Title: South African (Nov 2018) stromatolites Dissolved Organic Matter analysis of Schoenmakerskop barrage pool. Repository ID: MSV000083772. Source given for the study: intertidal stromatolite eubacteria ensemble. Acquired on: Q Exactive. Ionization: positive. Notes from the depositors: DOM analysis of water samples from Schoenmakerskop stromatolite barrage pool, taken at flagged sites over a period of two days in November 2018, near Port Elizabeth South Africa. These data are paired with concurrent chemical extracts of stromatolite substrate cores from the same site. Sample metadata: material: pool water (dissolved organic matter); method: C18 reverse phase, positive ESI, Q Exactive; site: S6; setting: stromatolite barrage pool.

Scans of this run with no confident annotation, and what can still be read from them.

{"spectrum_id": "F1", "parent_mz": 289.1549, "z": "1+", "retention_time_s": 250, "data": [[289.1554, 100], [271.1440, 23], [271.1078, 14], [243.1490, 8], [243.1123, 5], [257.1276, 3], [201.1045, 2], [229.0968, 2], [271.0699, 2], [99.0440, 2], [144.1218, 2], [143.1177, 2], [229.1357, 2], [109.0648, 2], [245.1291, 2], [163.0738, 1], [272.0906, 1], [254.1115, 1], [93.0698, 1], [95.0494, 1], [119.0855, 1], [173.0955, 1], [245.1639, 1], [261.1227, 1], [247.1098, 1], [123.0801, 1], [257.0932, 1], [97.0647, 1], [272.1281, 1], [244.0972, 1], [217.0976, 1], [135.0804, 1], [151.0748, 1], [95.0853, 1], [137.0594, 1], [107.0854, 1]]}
Ion formula probably C16H21N2O3+. (p = 0.82).
Annotated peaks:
- 93.0698 C7H9+
- 95.0494 C6H7O+
- 95.0853 C7H11+
- 97.0647 C6H9O+
- 99.0440 C5H7O2+
- 107.0854 C8H11+
- 109.0648 C7H9O+
- 119.0855 C9H11+
- 135.0804 C9H11O+
- 137.0594 C8H9O2+
- 143.1177 C7H15N2O+
- 151.0748 C9H11O2+
- 173.0955 C12H13O+
- 217.0976 C12H13N2O2+ loss of C4H8O
- 229.0968 C13H13N2O2+ loss of C3H8O
- 243.1123 C14H15N2O2+ loss of C2H6O
- 243.1490 C15H19N2O+ loss of CH2O2
- 244.0972 C14H14NO3+ loss of C2H7N
- 245.1291 C14H17N2O2+ loss of C2H4O
- 245.1639 C15H21N2O+ loss of CO2
- 257.1276 C15H17N2O2+ loss of CH4O
- 261.1227 C14H17N2O3+ loss of C2H4
- 271.1440 C16H19N2O2+ loss of H2O
- 272.1281 C16H18NO3+ loss of NH3
- 289.1554 C16H21N2O3+ precursor

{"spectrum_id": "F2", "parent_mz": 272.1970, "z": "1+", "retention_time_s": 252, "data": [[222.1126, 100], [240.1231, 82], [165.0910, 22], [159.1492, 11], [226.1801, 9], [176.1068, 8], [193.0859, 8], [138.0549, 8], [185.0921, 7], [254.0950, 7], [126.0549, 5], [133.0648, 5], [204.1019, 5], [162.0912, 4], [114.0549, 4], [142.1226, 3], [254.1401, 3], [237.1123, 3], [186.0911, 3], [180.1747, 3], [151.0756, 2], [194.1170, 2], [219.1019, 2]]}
Ion formula probably C13H26N3O3+. A better scan would help confirm this. Some main peaks are unassigned, so the spectrum may be mixed.

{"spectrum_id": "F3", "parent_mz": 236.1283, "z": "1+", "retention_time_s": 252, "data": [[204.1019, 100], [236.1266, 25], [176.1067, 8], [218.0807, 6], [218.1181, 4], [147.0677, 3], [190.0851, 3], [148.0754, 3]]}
C13H18NO3+; most likely C13H17NO3 as [M+H]+. No structure assigned. (p = 0.88).
Annotated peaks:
- 176.1067 C11H14NO+ loss of C2H4O2
- 204.1019 C12H14NO2+ loss of CH4O
- 236.1266 C13H18NO3+ precursor

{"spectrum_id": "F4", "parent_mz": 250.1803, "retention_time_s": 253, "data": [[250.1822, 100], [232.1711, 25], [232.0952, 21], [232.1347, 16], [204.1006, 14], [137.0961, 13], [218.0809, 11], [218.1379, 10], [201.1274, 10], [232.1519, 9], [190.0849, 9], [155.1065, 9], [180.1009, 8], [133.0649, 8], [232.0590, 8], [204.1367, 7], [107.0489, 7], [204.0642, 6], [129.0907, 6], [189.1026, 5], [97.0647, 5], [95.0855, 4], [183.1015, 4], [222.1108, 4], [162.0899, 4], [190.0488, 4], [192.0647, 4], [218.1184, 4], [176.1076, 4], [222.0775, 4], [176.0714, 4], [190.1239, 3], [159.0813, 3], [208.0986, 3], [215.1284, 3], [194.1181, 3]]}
Precursor loses C4H8 to 194.1181. Small ions: 155.1065 C9H15O2+, 137.0961 C9H13O+, 129.0907 C7H13O2+, 107.0489 C7H7O+, 97.0647 C6H9O+, 95.0855 C7H11+.

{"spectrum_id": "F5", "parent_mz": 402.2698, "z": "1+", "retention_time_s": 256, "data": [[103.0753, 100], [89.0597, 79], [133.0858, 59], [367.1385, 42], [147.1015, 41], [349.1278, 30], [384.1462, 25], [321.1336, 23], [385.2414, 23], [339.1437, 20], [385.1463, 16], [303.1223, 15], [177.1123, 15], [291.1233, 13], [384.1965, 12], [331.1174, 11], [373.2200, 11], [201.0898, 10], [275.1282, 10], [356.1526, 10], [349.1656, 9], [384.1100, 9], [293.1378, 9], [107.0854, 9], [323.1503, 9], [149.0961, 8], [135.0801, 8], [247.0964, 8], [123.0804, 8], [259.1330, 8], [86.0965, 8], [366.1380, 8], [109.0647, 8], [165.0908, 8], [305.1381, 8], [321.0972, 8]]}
Tentatively COCCOCCOCCOCCOCCOCCOCCOCCO or a related isomer (C17H36O9, [M+NH4]+). (p = 0.51).
Ranked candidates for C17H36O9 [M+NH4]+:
- 0.36 COCCOCCOCCOCCOCCOCCOCCOCCO
- 0.64 none of these
Annotated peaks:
- 89.0597 C4H9O2+
- 103.0753 C5H11O2+
- 107.0854 C8H11+
- 109.0647 C7H9O+
- 135.0801 C9H11O+
- 147.1015 C7H15O3+
- 149.0961 C10H13O+
- 165.0908 C10H13O2+
- 177.1123 C8H17O4+

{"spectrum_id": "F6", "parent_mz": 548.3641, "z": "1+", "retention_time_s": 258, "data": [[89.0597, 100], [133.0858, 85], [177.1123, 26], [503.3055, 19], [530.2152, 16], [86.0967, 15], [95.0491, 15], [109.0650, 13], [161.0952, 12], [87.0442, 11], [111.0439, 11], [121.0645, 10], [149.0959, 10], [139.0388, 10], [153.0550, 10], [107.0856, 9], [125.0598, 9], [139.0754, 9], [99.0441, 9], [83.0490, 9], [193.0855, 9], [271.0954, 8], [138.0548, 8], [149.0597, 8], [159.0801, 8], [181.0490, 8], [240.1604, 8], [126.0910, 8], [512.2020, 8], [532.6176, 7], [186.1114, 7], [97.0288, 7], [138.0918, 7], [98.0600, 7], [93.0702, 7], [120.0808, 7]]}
Ion formula probably C24H54NO12+. (p = 0.51).
Annotated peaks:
- 83.0490 C5H7O+
- 86.0967 C5H12N+
- 87.0442 C4H7O2+
- 89.0597 C4H9O2+
- 93.0702 C7H9+
- 95.0491 C6H7O+
- 97.0288 C5H5O2+
- 98.0600 C5H8NO+
- 99.0441 C5H7O2+
- 107.0856 C8H11+
- 109.0650 C7H9O+
- 111.0439 C6H7O2+
- 120.0808 C8H10N+
- 121.0645 C8H9O+
- 125.0598 C7H9O2+
- 126.0910 C7H12NO+
- 138.0548 C7H8NO2+
- 138.0918 C8H12NO+
- 139.0388 C7H7O3+
- 139.0754 C8H11O2+
- 149.0597 C9H9O2+
- 149.0959 C10H13O+
- 153.0550 C8H9O3+
- 159.0801 C11H11O+
- 161.0952 C11H13O+
- 177.1123 C8H17O4+
- 181.0490 C9H9O4+
- 193.0855 C11H13O3+
- 503.3055 C22H47O12+ loss of C2H7N

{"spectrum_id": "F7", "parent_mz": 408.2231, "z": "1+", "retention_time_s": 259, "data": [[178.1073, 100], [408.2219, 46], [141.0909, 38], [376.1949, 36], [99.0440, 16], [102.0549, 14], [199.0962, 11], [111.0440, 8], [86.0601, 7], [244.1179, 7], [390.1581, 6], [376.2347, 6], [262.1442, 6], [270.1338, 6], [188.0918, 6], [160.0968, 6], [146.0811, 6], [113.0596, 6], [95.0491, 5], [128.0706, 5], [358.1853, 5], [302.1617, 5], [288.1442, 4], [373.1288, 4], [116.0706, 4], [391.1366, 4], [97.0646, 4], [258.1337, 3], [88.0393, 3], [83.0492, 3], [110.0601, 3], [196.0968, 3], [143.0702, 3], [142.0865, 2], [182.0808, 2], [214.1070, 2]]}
Ion formula probably C18H34NO9+. (p = 0.59).
Annotated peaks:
- 86.0601 C4H8NO+
- 95.0491 C6H7O+
- 99.0440 C5H7O2+
- 102.0549 C4H8NO2+
- 111.0440 C6H7O2+
- 113.0596 C6H9O2+
- 128.0706 C6H10NO2+
- 141.0909 C8H13O2+
- 146.0811 C6H12NO3+
- 160.0968 C7H14NO3+
- 178.1073 C7H16NO4+
- 188.0918 C8H14NO4+
- 199.0962 C10H15O4+
- 244.1179 C11H18NO5+
- 262.1442 C15H20NO3+
- 288.1442 C13H22NO6+
- 358.1853 C17H28NO7+ loss of CH6O2
- 408.2219 C18H34NO9+ precursor

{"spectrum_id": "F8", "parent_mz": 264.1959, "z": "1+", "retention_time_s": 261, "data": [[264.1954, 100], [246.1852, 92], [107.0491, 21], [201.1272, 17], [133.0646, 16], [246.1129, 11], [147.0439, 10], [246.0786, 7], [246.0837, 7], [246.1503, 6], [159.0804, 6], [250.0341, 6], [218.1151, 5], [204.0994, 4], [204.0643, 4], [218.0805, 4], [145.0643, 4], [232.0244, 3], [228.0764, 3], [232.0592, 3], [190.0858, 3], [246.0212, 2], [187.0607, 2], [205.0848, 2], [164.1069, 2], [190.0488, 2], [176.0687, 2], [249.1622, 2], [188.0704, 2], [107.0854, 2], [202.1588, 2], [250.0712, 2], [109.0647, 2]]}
Ion formula C16H26NO2+; adduct and structure open. A better scan would help confirm this. (p = 0.95).
Annotated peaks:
- 107.0491 C7H7O+
- 133.0646 C9H9O+
- 201.1272 C14H17O+ loss of C2H9NO
- 246.1852 C16H24NO+ loss of H2O
- 264.1954 C16H26NO2+ precursor

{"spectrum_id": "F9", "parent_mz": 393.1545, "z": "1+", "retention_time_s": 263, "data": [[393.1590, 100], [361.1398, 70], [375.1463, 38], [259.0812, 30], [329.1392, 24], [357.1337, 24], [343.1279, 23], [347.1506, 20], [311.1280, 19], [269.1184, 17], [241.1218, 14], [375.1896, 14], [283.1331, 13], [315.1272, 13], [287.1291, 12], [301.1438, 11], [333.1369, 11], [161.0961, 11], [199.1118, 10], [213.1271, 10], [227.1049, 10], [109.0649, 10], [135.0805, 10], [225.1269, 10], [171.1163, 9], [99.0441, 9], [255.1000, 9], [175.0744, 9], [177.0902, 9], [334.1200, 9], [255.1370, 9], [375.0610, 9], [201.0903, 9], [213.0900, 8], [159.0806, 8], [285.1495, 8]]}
Precursor loses 2 H2O to 357.1337, CH2O2 + H2O to 329.1392, C6H12O6 to 213.0900. Small ions: 171.1163 C13H15+, 135.0805 C9H11O+, 109.0649 C7H9O+, 99.0441 C5H7O2+.

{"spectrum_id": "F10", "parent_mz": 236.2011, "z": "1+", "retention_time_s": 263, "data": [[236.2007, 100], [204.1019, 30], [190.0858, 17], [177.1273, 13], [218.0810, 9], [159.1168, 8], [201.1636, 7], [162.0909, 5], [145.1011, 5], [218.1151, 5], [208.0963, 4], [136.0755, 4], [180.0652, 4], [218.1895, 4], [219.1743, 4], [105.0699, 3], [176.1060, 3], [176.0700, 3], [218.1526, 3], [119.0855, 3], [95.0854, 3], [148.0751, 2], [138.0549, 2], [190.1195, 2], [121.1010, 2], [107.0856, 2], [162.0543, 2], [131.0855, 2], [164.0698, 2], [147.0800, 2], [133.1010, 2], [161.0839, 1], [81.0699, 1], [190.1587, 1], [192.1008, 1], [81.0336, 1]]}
Ion formula probably C15H26NO+.

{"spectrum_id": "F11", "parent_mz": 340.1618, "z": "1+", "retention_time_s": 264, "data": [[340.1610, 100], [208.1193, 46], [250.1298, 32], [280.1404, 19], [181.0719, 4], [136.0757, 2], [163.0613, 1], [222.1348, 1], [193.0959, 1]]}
Precursor loses C2H4O2 to 280.1404, C5H8O4 to 208.1193.

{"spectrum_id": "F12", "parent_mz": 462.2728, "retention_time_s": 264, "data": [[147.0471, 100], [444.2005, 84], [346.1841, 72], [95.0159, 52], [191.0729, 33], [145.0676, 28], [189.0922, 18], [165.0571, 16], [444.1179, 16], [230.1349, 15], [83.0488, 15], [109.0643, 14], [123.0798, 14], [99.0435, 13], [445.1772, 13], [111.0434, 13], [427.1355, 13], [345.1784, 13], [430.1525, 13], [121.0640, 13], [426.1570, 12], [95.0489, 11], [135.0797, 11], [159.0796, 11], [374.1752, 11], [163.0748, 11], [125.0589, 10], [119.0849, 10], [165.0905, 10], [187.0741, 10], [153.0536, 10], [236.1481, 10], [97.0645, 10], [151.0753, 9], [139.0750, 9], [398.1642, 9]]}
Small ions: 151.0753 C9H11O2+, 109.0643 C7H9O+, 97.0645 C6H9O+, 95.0489 C6H7O+, 83.0488 C5H7O+.

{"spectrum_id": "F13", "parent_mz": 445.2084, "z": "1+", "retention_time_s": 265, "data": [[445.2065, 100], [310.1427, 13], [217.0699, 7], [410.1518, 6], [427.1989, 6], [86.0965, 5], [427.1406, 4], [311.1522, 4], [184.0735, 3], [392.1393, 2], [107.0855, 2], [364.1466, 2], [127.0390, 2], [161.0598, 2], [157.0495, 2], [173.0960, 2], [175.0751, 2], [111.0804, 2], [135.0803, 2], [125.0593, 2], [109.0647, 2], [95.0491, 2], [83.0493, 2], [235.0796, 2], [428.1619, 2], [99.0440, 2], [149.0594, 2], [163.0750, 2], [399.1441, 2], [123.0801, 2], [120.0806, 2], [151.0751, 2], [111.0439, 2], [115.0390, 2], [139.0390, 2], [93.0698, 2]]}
Small ions: 157.0495 C7H9O4+, 139.0390 C7H7O3+, 135.0803 C9H11O+, 127.0390 C6H7O3+, 125.0593 C7H9O2+, 120.0806 C8H10N+, 115.0390 C5H7O3+, 111.0804 C7H11O+, 111.0439 C6H7O2+, 109.0647 C7H9O+, 107.0855 C8H11+, 99.0440 C5H7O2+, 95.0491 C6H7O+, 93.0698 C7H9+, 86.0965 C5H12N+, 83.0493 C5H7O+.

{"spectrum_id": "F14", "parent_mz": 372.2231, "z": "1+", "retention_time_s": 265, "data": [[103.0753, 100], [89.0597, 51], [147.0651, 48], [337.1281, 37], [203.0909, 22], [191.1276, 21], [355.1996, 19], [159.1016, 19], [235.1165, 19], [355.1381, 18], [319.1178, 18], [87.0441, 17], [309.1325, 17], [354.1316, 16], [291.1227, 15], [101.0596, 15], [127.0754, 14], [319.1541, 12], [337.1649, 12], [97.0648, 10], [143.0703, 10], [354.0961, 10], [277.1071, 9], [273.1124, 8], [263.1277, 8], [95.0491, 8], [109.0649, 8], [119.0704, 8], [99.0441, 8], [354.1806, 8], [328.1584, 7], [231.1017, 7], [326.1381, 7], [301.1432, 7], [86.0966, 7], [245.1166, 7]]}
C15H34NO9+; most likely C15H30O9 as [M+NH4]+. No structure assigned. (p = 0.75).
Annotated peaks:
- 87.0441 C4H7O2+
- 89.0597 C4H9O2+
- 95.0491 C6H7O+
- 97.0648 C6H9O+
- 99.0441 C5H7O2+
- 101.0596 C5H9O2+
- 103.0753 C5H11O2+
- 109.0649 C7H9O+
- 119.0704 C5H11O3+
- 127.0754 C7H11O2+
- 143.0703 C7H11O3+
- 147.0651 C6H11O4+
- 159.1016 C8H15O3+
- 191.1276 C9H19O4+
- 203.0909 C9H15O5+

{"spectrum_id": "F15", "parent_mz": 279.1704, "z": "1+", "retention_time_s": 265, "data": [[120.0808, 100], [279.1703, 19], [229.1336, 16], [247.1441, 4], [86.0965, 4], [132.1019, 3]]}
Tentatively H-Phe-Leu-OH, CC(C)CC(NC(=O)C(N)Cc1ccccc1)C(=O)O or a related isomer (C15H22N2O3, [M+H]+). Class: Carboxylic acids and derivatives. (p = 0.53).
Annotated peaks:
- 120.0808 C8H10N+
- 229.1336 C14H17N2O+ loss of CH6O2
- 279.1703 C15H23N2O3+ precursor

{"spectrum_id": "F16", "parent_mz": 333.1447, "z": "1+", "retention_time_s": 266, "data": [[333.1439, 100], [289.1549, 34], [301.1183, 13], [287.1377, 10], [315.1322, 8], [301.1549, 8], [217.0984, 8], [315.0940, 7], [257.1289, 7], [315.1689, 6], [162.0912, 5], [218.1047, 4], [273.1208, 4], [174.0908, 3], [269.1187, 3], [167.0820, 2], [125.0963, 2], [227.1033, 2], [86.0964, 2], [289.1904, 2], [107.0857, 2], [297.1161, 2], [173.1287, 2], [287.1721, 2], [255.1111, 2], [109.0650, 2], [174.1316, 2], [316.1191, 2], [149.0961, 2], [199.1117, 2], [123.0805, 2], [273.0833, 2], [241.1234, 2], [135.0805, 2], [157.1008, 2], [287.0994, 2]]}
Ion formula probably C17H21N2O5+. (p = 0.59).
Annotated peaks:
- 86.0964 C5H12N+
- 107.0857 C8H11+
- 109.0650 C7H9O+
- 125.0963 C8H13O+
- 135.0805 C9H11O+
- 149.0961 C10H13O+
- 157.1008 C12H13+
- 162.0912 C10H12NO+
- 167.0820 C8H11N2O2+
- 174.0908 C11H12NO+
- 199.1117 C14H15O+
- 218.1047 C12H14N2O2+•
- 227.1033 C10H15N2O4+
- 257.1289 C15H17N2O2+ loss of C2H4O3
- 289.1549 C16H21N2O3+ loss of CO2
- 301.1183 C16H17N2O4+ loss of CH4O
- 333.1439 C17H21N2O5+ precursor
